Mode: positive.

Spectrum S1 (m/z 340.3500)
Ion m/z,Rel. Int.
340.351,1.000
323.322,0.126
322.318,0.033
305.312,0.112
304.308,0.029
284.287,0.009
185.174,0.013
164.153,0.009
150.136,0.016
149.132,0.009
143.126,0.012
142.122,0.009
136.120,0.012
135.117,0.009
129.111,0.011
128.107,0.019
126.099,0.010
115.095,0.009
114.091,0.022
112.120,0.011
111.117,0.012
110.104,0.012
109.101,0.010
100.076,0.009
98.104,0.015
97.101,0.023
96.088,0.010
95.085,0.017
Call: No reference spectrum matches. Formula: undetermined. Fragments with one fitting formula: 135.117 C10H15+, 128.107 C7H14NO+, 114.091 C6H12NO+, 111.117 C8H15+, 109.101 C8H13+, 100.076 C5H10NO+, 97.101 C7H13+, 95.085 C7H11+. RT 13.8 min.

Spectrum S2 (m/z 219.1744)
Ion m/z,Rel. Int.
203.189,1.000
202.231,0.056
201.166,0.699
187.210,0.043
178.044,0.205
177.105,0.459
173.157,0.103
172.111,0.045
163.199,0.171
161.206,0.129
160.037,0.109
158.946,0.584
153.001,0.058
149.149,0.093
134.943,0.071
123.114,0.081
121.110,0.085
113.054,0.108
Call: Composition C15H23O+; not identified further. This scan alone may not settle the call. Much of the strong signal is not assigned to this ion. RT 14.0 min.

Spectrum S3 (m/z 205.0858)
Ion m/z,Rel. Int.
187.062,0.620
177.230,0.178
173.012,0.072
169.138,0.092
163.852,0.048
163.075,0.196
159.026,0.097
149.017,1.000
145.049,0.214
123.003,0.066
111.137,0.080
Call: Tentative composition C12H13O3+. This scan alone may not settle the call. Much of the strong signal is not assigned to this ion. RT 13.6 min.

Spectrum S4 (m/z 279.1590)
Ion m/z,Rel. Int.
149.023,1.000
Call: [M+H]+ of C16H22O4; a weak lead is Dibutyl phthalate, CCCCOC(=O)c1ccccc1C(=O)OCCCC or something close to it. Class: Benzene and substituted derivatives. RT 13.9 min.
Ranked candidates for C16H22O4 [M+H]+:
Dibutyl phthalate, CCCCOC(=O)c1ccccc1C(=O)OCCCC: 0.52
Diisobutyl phthalate, CC(C)COC(=O)c1ccccc1C(=O)OCC(C)C: 0.07
MEHP, CCCCC(CC)COC(=O)c1ccccc1C(=O)O: 0.05
other: 0.36

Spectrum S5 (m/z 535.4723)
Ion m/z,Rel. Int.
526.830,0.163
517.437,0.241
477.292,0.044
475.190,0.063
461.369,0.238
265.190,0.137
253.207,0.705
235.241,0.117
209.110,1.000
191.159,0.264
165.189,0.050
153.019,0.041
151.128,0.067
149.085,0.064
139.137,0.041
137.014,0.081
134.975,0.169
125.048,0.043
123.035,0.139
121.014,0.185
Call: Composition C34H63O4+; not identified further. This scan alone may not settle the call. Much of the strong signal is not assigned to this ion. RT 13.5 min.

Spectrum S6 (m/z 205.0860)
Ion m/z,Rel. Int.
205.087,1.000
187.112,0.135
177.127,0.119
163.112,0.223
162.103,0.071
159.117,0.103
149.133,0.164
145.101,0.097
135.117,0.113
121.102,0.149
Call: Tentative composition C12H13O3+. This scan alone may not settle the call. RT 13.4 min.

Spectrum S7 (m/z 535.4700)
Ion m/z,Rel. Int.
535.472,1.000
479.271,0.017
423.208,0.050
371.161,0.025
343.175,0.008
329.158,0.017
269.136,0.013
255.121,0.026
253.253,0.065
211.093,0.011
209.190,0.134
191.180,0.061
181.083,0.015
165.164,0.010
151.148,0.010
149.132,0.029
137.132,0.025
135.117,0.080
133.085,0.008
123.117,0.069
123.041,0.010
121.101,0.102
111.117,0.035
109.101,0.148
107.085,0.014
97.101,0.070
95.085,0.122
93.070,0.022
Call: Fragment formulas: 209.190 C14H25O+, 135.117 C10H15+, 121.101 C9H13+, 109.101 C8H13+, 97.101 C7H13+, 95.085 C7H11+. Tentative composition C34H63O4+. RT 13.3 min.

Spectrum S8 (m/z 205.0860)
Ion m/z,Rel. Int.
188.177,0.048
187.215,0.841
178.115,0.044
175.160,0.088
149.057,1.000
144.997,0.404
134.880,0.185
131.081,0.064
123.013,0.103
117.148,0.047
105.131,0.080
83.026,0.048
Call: Tentative composition C12H13O3+. This scan alone may not settle the call. Much of the strong signal is not assigned to this ion. RT 13.4 min.

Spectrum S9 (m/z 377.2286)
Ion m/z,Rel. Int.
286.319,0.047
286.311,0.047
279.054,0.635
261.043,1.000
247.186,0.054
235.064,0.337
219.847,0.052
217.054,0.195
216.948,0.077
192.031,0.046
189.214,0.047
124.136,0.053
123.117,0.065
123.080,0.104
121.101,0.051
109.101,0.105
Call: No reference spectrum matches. Formula: undetermined. Fragments with one fitting formula: 123.117 C9H15+, 109.101 C8H13+. RT 13.5 min.

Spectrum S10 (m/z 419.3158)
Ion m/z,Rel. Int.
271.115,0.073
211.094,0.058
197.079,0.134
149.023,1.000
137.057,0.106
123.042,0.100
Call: C26H43O4+; most likely C26H42O4 as [M+H]+. No structure assigned. Class: Benzene and substituted derivatives. This scan alone may not settle the call. RT 13.4 min.
Ranked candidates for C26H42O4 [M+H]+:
Diisononyl phthalate, CC(C)CCCCCCOC(=O)c1ccccc1C(=O)OCCCCCCC(C)C: 0.11
CCCCC(C)COC(=O)c1ccccc1C(=O)OCCC(C)CC(C)CCCC: 0.06
Dinonyl phthalate, CCCCCCCCCOC(=O)c1ccccc1C(=O)OCCCCCCCCC: 0.05
Octyl decyl phthalate, CCCCCCCCCCOC(=O)c1ccccc1C(=O)OCCCCCCCC: 0.04
bis(2-ethylheptyl) benzene-1,2-dicarboxylate, CCCCCC(CC)COC(=O)c1ccccc1C(=O)OCC(CC)CCCCC: 0.03
other: 0.71

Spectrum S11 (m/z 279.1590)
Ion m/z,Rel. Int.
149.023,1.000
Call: [M+H]+ of C16H22O4; a weak lead is Dibutyl phthalate, CCCCOC(=O)c1ccccc1C(=O)OCCCC or something close to it. Class: Benzene and substituted derivatives. RT 14.0 min.
Ranked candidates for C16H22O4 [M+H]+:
Dibutyl phthalate, CCCCOC(=O)c1ccccc1C(=O)OCCCC: 0.52
Diisobutyl phthalate, CC(C)COC(=O)c1ccccc1C(=O)OCC(C)C: 0.07
MEHP, CCCCC(CC)COC(=O)c1ccccc1C(=O)O: 0.05
other: 0.36

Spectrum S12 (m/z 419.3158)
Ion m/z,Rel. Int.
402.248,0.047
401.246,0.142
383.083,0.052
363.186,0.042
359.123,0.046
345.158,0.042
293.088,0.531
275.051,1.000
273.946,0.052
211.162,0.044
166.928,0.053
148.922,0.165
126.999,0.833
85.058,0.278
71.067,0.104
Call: Composition C26H43O4+; not identified further. This scan alone may not settle the call. Much of the strong signal is not assigned to this ion. RT 13.4 min.

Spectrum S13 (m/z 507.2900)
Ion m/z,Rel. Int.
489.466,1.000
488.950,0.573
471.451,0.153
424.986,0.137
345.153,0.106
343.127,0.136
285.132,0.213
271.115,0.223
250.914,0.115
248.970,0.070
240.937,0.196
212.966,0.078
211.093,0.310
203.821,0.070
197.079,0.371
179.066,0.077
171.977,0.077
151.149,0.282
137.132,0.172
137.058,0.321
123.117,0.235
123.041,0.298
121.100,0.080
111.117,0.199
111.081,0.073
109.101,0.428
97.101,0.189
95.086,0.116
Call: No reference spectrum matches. Formula: undetermined. Fragments with one fitting formula: 151.149 C11H19+, 137.132 C10H17+, 123.117 C9H15+, 111.117 C8H15+, 111.081 C7H11O+, 109.101 C8H13+, 97.101 C7H13+, 95.086 C7H11+. RT 13.2 min.

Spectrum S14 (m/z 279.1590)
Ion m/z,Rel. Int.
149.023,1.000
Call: [M+H]+ of C16H22O4; a weak lead is Dibutyl phthalate, CCCCOC(=O)c1ccccc1C(=O)OCCCC or something close to it. Class: Benzene and substituted derivatives. RT 13.5 min.
Ranked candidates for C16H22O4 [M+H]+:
Dibutyl phthalate, CCCCOC(=O)c1ccccc1C(=O)OCCCC: 0.52
Diisobutyl phthalate, CC(C)COC(=O)c1ccccc1C(=O)OCC(C)C: 0.07
MEHP, CCCCC(CC)COC(=O)c1ccccc1C(=O)O: 0.05
other: 0.36

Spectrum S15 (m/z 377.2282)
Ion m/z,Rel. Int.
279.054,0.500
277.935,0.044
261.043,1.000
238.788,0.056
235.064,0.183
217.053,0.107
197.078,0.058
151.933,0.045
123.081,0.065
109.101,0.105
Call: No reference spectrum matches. Formula: undetermined. Fragments with one fitting formula: 123.081 C8H11O+, 109.101 C8H13+. RT 13.2 min.

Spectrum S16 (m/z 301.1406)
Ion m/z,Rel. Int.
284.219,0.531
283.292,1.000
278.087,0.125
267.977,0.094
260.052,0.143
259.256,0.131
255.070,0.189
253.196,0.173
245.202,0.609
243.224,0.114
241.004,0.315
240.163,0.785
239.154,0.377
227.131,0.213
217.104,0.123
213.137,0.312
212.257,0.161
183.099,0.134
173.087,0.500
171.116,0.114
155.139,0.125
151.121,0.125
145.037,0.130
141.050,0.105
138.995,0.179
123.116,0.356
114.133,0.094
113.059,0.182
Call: Composition C16H22NaO4+; not identified further. This ion alone may not settle the call. Much of the strong signal is not assigned to this ion. RT 13.7 min.

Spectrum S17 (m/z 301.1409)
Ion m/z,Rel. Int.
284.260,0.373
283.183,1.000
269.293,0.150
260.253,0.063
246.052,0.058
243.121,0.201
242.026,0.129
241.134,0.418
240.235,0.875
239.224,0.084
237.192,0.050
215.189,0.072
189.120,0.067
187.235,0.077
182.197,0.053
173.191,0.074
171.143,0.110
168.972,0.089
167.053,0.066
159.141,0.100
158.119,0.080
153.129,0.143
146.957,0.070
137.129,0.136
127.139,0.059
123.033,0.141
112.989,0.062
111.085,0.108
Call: Composition C16H22NaO4+; not identified further. This ion alone may not settle the call. Much of the strong signal is not assigned to this ion. RT 13.3 min.

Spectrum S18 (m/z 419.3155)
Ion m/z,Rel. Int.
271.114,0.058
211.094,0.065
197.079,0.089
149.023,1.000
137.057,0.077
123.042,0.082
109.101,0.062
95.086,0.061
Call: C26H43O4+; most likely C26H42O4 as [M+H]+. No structure assigned. Class: Benzene and substituted derivatives. This scan alone may not settle the call. RT 13.6 min.
Ranked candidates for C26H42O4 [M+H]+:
Diisononyl phthalate, CC(C)CCCCCCOC(=O)c1ccccc1C(=O)OCCCCCCC(C)C: 0.07
Octyl decyl phthalate, CCCCCCCCCCOC(=O)c1ccccc1C(=O)OCCCCCCCC: 0.05
1-O-dodecyl 2-O-(4-methylpentyl) benzene-1,2-dicarboxylate, CCCCCCCCCCCCOC(=O)c1ccccc1C(=O)OCCCC(C)C: 0.03
Dinonyl phthalate, CCCCCCCCCOC(=O)c1ccccc1C(=O)OCCCCCCCCC: 0.03
other: 0.82

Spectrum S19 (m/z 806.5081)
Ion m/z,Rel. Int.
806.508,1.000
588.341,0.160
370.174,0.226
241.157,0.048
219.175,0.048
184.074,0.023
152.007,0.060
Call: Assigned ions: 588.341 C33H47N3NaO5+, 370.174 C18H25N3NaO4+. [M+Na]+ of C48H69N3O6; a weak lead is CC(C)Cc1cc(Cn2c(=O)n(Cc3cc(CC(C)C)c(O)c(C(C)(C)C)c3)c(=O)n(Cc3cc(CC(C)C)c(O)c(C(C)(C)C)c3)c2=O)cc(C(C)(C)C)c1O or something close to it. Class: Benzene and substituted derivatives. RT 14.0 min.
Ranked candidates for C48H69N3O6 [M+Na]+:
Irganox 3114, CC(C)(C)c1cc(Cn2c(=O)n(Cc3cc(C(C)(C)C)c(O)c(C(C)(C)C)c3)c(=O)n(Cc3cc(C(C)(C)C)c(O)c(C(C)(C)C)c3)c2=O)cc(C(C)(C)C)c1O: 0.30
CC(C)Cc1cc(Cn2c(=O)n(Cc3cc(CC(C)C)c(O)c(C(C)(C)C)c3)c(=O)n(Cc3cc(CC(C)C)c(O)c(C(C)(C)C)c3)c2=O)cc(C(C)(C)C)c1O: 0.03
other: 0.67

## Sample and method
Source: Homo sapiens
MS platform: LTQ Velos ETD
Material: blood plasma
Clinical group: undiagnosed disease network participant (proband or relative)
Method: LC-MS/MS lipidomics, positive mode
Project: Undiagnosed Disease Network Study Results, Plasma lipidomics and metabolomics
